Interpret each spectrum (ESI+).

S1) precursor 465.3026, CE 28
Strong (>50%):
465.302 [precursor]
Medium (10-50%):
161.132 [C12H17+], 135.117 [C10H15+], 95.086 [C7H11+], 147.117 [C11H15+], 81.070 [C6H9+], 109.101 [C8H13+], 149.132 [C11H17+], 175.148 [C13H19+], 107.085 [C8H11+]
Weak (<10%):
121.101 [C9H13+], 395.294 [C27H39O2+ (H6O2S lost)], 133.101 [C10H13+], 123.117 [C9H15+], 367.336 [C27H43+ (H2O4S lost)], 215.179 [C16H23+], 119.085 [C9H11+], 163.148 [C12H19+]
What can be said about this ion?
C27H45O4S+; most likely C27H48O6S as [M+H-2H2O]+. No structure assigned. Class: Steroids and steroid derivatives.
Ranked candidates: CC(CCCC(C)C1CCC2C3C(O)CC4CC(O)CCC4(C)C3CCC12C)COS(=O)(=O)O as [M+H-2H2O]+ (in silico) (0.10); CC(C)=CCCC(C)C1CCC2C3CC=C4CC(OS(=O)(=O)O)CCC4(C)C3CCC12C as [M+H]+ (0.07); CC(C)C(CCC(C)C1CCC2C3C(O)CC4CC(O)CCC4(C)C3CCC12C)OS(=O)(=O)O as [M+H-2H2O]+ (0.05); not listed (0.78)

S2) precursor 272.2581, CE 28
Strong (>50%):
226.252 [C15H32N+ (CH2O2 lost)]
Medium (10-50%):
272.258 [precursor], 227.256
What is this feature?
Tentatively 2-aminohexadecanoic acid, CCCCCCCCCCCCCCC(N)C(=O)O or a related isomer (C16H33NO2, [M+H]+). Class: Carboxylic acids and derivatives.
Ranked candidates for C16H33NO2 [M+H]+: 2-aminohexadecanoic acid, CCCCCCCCCCCCCCC(N)C(=O)O (0.53); not listed (0.47)

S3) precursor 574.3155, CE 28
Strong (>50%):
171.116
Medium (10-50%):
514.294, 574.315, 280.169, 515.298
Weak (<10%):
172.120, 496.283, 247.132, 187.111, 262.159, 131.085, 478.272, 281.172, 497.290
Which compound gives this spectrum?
Mass differences fit C2H4O2 to 514.294. Candidate ion formulas, none certain: C35H44NO6+, score 0.65. If C35H44NO6+: fragment formulas: 514.294 C33H40NO4+, 496.283 C33H38NO3+, 280.169 C19H22NO+, 262.159 C19H20N+, 247.132 C15H19O3+, 187.111 C13H15O+, 171.116 C13H15+.

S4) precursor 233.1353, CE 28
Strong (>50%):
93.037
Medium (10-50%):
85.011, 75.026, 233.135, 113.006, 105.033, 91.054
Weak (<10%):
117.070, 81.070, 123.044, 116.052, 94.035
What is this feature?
By mass alone: 117.070 C9H9+, 91.054 C7H7+.

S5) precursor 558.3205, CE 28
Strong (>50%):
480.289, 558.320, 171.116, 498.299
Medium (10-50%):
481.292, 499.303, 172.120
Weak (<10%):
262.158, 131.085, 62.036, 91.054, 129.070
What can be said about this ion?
Mass differences fit C2H4O2 to 498.299. By mass alone: 171.116 C13H15+, 131.085 C10H11+.

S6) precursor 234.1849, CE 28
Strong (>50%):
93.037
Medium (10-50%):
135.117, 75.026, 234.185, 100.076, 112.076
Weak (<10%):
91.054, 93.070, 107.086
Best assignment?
Ion formula probably C15H24NO+. Some main peaks are unassigned, so the spectrum may be mixed.

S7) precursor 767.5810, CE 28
Strong (>50%):
357.278 [C24H37O2+]
Medium (10-50%):
358.281
Weak (<10%):
339.267 [C24H35O+], 215.179 [C16H23+], 375.288 [C24H39O3+], 135.117 [C10H15+], 195.138 [C12H19O2+], 221.153 [C14H21O2+], 321.257 [C24H33+], 161.132, 175.148, 81.070, 247.169, 149.132, 243.210, 95.086, 275.200, 121.101
What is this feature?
Tentatively CC(CCC(=O)OC1CCC2(C)C(CCC3C2CC(O)C2(C)C(C(C)CCC(=O)O)CCC32)C1)C1CCC2C3CCC4CC(O)CCC4(C)C3CC(O)C12C or a related isomer (C48H78O7, [M+H]+). Class: Steroids and steroid derivatives.

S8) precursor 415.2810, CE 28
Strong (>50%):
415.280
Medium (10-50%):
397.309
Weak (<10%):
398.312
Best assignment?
Ion formula C24H40NaO4+; adduct and structure open. This ion alone may not settle the call.
